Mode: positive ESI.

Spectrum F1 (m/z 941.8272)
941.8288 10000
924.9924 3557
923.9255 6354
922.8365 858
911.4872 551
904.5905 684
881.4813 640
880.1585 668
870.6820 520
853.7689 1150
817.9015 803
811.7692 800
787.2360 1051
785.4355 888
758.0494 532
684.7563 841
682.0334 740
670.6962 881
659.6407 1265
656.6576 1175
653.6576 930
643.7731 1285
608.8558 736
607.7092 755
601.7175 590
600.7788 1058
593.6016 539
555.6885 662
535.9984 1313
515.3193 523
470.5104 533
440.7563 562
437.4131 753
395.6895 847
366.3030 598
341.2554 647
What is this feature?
Tentative composition C59H109N2O6+. This ion alone may not settle the call. RT 27.8 min.

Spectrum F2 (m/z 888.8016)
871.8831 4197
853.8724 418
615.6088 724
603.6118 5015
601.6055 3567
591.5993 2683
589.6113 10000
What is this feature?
Tentative composition C56H106NO6+. This scan alone may not settle the call. RT 28.0 min.

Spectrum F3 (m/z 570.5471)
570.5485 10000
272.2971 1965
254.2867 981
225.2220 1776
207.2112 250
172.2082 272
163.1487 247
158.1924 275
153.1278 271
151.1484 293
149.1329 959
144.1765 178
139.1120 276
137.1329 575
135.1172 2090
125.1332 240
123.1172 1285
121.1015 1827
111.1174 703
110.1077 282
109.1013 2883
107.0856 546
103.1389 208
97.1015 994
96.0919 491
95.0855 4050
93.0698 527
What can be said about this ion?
Ranked ion formulas (unconfirmed): C35H72NO4+, score 0.50. Under C35H72NO4+: fragments: 225.2220 C15H29O+, 207.2112 C15H27+, 163.1487 C12H19+, 153.1278 C10H17O+, 151.1484 C11H19+, 149.1329 C11H17+, 139.1120 C9H15O+, 137.1329 C10H17+, 135.1172 C10H15+, 125.1332 C9H17+, 123.1172 C9H15+, 121.1015 C9H13+, 111.1174 C8H15+, 109.1013 C8H13+, 107.0856 C8H11+, 97.1015 C7H13+, 95.0855 C7H11+, 93.0698 C7H9+. RT 27.7 min.

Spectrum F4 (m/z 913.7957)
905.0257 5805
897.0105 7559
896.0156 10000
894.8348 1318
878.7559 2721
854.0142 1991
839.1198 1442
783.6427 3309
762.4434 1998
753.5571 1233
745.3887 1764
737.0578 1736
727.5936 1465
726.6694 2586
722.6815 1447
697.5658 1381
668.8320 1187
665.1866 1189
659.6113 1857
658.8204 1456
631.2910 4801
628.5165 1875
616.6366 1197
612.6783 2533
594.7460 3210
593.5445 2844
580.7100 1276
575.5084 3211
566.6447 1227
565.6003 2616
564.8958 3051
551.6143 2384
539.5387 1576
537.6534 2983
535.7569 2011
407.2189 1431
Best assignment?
Tentative composition C57H105N2O6+. This ion alone may not settle the call. RT 27.3 min.

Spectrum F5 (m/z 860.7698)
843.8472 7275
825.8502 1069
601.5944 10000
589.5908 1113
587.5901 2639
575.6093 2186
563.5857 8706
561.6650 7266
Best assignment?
Tentative composition C54H102NO6+. RT 27.5 min.

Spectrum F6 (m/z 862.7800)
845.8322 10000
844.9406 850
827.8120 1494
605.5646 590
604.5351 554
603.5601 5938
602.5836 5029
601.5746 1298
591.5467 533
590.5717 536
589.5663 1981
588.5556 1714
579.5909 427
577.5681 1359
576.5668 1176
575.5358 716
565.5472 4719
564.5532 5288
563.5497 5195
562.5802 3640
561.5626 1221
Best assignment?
Tentative composition C54H102NO6+. What was isolated is the M+2 isotope of that ion. RT 27.6 min.

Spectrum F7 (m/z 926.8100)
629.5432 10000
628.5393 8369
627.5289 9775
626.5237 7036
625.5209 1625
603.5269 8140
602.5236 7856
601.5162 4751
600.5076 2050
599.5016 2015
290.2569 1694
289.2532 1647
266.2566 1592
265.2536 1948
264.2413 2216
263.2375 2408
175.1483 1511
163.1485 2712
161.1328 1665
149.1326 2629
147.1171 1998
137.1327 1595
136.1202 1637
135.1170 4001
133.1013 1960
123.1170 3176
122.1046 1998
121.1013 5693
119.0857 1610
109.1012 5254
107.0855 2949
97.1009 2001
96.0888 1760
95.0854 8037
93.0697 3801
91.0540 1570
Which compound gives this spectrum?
Tentative composition C59H106NO6+. What was isolated is the M+2 isotope of that ion. RT 27.4 min.

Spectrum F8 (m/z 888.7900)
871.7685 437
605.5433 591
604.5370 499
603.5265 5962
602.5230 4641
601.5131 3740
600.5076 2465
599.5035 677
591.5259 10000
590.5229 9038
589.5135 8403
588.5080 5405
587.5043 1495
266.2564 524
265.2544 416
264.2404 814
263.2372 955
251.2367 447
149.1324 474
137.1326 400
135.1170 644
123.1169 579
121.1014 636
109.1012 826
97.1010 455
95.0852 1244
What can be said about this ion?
Tentative composition C56H104NO6+. What was isolated is the M+2 isotope of that ion. RT 27.6 min.

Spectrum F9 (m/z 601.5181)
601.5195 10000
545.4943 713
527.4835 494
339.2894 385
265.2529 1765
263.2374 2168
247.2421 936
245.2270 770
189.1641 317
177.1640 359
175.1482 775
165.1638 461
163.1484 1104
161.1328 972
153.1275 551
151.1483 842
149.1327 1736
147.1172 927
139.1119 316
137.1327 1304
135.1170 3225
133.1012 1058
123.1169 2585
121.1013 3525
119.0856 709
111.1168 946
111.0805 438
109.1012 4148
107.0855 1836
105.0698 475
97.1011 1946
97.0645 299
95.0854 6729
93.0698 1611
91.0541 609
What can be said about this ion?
Ion C39H69O4+, likely [M+H-H2O]+ of C39H70O5; structure open. Confidence 0.85. RT 27.9 min.
Peak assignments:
601.5195 = C39H69O4+ precursor
545.4943 = C36H65O3+ (loss of C3H4O)
527.4835 = C36H63O2+ (loss of C3H6O2)
339.2894 = C21H39O3+
265.2529 = C18H33O+
263.2374 = C18H31O+
247.2421 = C18H31+
245.2270 = C18H29+
189.1641 = C14H21+
177.1640 = C13H21+
175.1482 = C13H19+
165.1638 = C12H21+
163.1484 = C12H19+
161.1328 = C12H17+
153.1275 = C10H17O+
151.1483 = C11H19+
149.1327 = C11H17+
147.1172 = C11H15+
139.1119 = C9H15O+
137.1327 = C10H17+
135.1170 = C10H15+
133.1012 = C10H13+
123.1169 = C9H15+
121.1013 = C9H13+
119.0856 = C9H11+
111.1168 = C8H15+
111.0805 = C7H11O+
109.1012 = C8H13+
107.0855 = C8H11+
105.0698 = C8H9+
97.1011 = C7H13+
97.0645 = C6H9O+
95.0854 = C7H11+
93.0698 = C7H9+
91.0541 = C7H7+

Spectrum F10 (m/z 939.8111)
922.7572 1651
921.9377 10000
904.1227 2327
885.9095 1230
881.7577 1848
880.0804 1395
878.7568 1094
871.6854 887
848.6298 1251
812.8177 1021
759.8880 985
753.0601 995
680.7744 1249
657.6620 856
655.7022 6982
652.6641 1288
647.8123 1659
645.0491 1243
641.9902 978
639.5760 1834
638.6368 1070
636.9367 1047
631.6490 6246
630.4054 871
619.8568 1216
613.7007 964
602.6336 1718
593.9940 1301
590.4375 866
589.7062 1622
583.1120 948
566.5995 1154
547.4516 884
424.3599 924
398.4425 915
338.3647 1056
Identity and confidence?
Tentative composition C59H107N2O6+. This ion alone may not settle the call. RT 27.4 min.

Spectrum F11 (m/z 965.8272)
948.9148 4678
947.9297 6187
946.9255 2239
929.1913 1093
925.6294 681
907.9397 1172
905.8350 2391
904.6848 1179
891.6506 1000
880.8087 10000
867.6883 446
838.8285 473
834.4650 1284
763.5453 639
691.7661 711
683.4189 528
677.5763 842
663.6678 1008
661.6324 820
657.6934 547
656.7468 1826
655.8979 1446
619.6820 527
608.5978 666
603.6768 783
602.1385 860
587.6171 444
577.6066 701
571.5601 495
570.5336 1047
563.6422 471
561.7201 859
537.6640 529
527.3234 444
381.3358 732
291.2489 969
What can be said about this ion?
Tentative composition C61H109N2O6+. This ion alone may not settle the call. RT 27.6 min.

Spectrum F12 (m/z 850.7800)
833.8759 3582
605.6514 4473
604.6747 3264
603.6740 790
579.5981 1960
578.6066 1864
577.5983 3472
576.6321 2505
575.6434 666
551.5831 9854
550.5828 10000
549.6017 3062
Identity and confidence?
Tentative composition C53H102NO6+. What was isolated is the M+2 isotope of that ion. RT 27.7 min.

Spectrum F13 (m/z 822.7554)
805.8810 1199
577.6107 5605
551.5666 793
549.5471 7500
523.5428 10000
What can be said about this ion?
Tentative composition C51H100NO6+. RT 27.7 min.

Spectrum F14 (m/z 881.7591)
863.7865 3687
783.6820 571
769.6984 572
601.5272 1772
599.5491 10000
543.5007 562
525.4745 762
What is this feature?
Tentative composition C57H101O6+. Much of the strong signal is not assigned to this ion. RT 27.4 min.

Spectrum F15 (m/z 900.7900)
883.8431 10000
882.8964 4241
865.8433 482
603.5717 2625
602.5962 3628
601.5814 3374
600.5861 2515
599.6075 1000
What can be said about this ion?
Tentative composition C57H104NO6+. What was isolated is the M+2 isotope of that ion. RT 27.3 min.

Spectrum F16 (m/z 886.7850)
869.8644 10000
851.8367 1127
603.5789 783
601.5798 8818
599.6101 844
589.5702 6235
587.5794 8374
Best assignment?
Composition C56H104NO6+; not identified further. This scan alone may not settle the call. Much of the strong signal is not assigned to this ion. RT 27.5 min.

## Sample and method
Sample origin: Homo sapiens
Instrument: LTQ Velos ETD
Clinical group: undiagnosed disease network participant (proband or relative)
Method: LC-MS/MS lipidomics positive mode
Material: blood plasma
Title: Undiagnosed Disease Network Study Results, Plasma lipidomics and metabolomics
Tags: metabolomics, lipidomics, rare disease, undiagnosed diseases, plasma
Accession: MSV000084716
